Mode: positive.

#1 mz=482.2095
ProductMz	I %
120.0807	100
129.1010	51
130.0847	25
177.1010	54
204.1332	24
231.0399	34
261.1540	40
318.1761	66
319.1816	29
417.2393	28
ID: Small ions: 120.0807 C8H10N+. Possible markers: 120.0807 (phenylalanine immonium). Ranked ion formulas (unconfirmed): C26H32N3O4S+ (88% of fragment height). tR 198 s.

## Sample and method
Source: Homo sapiens
Instrument: maXis
Preparation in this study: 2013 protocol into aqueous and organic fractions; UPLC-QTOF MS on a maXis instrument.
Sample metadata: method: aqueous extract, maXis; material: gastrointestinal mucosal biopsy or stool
Title: Human dataset
